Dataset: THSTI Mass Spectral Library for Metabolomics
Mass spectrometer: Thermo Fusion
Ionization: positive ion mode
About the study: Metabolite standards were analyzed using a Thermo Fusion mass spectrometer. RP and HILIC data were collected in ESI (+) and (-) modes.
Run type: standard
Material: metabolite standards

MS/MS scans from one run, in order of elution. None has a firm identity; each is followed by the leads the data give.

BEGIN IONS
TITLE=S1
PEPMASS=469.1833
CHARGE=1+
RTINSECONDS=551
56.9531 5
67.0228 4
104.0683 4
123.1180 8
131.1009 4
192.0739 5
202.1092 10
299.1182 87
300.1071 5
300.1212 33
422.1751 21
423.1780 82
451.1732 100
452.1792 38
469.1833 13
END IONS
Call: Neutral losses: H2O to 451.1732, CH2O2 to 423.1780.

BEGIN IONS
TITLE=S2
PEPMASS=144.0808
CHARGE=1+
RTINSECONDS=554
84.9578 3
84.9604 15
88.9908 3
115.0551 6 C9H7+
116.9728 10
117.0702 30 C9H9+
127.0551 15 C10H7+
128.0630 3 C10H8+•
133.1560 2
134.0053 3
144.0810 100 C10H10N+ (precursor)
END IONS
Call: Tentative composition C10H10N+. The call may need more than this one scan.

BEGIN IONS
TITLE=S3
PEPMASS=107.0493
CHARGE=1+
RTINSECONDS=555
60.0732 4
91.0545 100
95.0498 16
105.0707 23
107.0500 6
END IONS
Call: The ion is C7H7O+.

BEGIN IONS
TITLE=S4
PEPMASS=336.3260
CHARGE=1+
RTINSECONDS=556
79.0550 12 C6H7+
81.0702 51 C6H9+
83.0863 29 C6H11+
91.0549 10 C7H7+
93.0707 28 C7H9+
95.0857 100 C7H11+
97.0655 10 C6H9O+
97.1021 59 C7H13+
100.0764 11 C5H10NO+
105.0706 11 C8H9+
107.0864 29 C8H11+
109.1014 64 C8H13+
119.0864 12 C9H11+
121.1021 25 C9H13+
123.1178 35 C9H15+
133.1018 15 C10H13+
135.1178 19 C10H15+
147.1179 20 C11H15+
END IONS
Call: Tentatively the lipid FA 22:2 amide (C22H41NO, [M+H]+).

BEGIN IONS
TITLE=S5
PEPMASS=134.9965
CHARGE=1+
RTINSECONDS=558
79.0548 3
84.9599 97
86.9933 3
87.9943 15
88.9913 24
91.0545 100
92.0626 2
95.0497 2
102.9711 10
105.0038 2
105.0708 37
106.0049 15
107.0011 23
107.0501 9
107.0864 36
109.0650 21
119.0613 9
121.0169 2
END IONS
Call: Likely calcium adduct ion: CaC2H7O4+. A better scan would help confirm this.

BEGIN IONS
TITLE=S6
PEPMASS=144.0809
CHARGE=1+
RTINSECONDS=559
84.9578 3
84.9605 14
87.9940 3
107.0015 4
115.0550 3 C9H7+
116.9725 5
117.0702 34 C9H9+
121.9281 3
127.0554 19 C10H7+
128.0634 3
144.0810 100 C10H10N+ (precursor)
END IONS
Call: Tentative composition C10H10N+. The call may need more than this one scan.

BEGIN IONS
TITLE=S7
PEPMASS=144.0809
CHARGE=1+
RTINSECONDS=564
63.9310 3
74.0327 3
84.9578 3
84.9604 19
107.8559 3
108.8723 3
115.0551 4 C9H7+
116.9726 7
117.0709 33 C9H9+
123.8980 3
127.0552 20 C10H7+
128.0630 4 C10H8+•
144.0810 100 C10H10N+ (precursor)
END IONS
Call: Tentative composition C10H10N+. The call may need more than this one scan.

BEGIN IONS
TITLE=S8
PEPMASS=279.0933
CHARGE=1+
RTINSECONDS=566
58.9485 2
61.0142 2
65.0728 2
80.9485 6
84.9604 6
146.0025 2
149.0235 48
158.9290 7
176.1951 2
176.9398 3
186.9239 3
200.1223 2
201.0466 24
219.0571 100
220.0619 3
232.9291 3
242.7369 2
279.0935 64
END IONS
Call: The ion is C18H16OP+. Some main peaks are unassigned, so the spectrum may be mixed.

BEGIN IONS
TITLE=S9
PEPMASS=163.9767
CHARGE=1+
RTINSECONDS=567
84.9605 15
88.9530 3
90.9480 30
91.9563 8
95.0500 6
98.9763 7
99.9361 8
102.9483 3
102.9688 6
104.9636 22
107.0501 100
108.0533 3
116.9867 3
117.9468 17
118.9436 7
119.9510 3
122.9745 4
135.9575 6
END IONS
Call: Likely inorganic or metal-containing ion.

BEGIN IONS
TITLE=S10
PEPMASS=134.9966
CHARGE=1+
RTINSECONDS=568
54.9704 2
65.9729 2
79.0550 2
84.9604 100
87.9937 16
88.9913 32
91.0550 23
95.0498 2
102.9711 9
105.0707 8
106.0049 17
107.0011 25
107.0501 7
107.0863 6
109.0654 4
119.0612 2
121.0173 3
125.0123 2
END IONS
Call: Likely calcium adduct ion: CaC2H7O4+.

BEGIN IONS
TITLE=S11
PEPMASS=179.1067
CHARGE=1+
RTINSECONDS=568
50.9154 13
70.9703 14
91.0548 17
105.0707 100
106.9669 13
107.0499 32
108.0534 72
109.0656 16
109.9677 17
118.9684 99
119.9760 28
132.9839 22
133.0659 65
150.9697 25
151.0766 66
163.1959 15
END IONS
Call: Likely formula C11H14O2 ([M+H]+, ion C11H15O2+). Some main peaks are unassigned, so the spectrum may be mixed.

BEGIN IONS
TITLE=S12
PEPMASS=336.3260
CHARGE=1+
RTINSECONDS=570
81.0706 52 C6H9+
83.0863 27 C6H11+
93.0707 18 C7H9+
95.0858 100 C7H11+
97.0657 17 C6H9O+
97.1021 53 C7H13+
107.0858 27 C8H11+
109.1014 54 C8H13+
111.0813 19 C7H11O+
111.1175 8 C8H15+
114.0921 14 C6H12NO+
119.0864 9 C9H11+
121.1022 24 C9H13+
123.1179 32 C9H15+
133.1024 19 C10H13+
135.1179 23 C10H15+
147.1180 19 C11H15+
175.1493 7 C13H19+
END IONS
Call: Tentatively the lipid FA 22:2 amide (C22H41NO, [M+H]+).

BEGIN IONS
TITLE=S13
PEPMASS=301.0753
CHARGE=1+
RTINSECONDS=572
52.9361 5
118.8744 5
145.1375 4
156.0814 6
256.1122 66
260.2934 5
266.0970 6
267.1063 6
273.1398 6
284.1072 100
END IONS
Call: The ion is C18H15NaOP+. This ion alone may not settle the call. Some main peaks are unassigned, so the spectrum may be mixed.

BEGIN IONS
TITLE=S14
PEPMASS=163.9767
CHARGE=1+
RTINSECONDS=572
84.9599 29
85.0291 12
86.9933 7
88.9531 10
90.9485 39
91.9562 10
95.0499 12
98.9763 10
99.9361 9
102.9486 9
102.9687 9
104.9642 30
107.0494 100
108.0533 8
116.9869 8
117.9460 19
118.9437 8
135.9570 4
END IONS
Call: Likely inorganic or metal-containing ion.

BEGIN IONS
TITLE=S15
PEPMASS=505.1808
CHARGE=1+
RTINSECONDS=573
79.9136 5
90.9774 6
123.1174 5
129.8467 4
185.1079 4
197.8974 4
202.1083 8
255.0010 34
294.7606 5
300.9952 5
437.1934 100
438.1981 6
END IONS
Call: Fragments with one fitting formula: 123.1174 C9H15+. Candidate ion formulas, none certain: C24H29N2O10+, score 0.09.
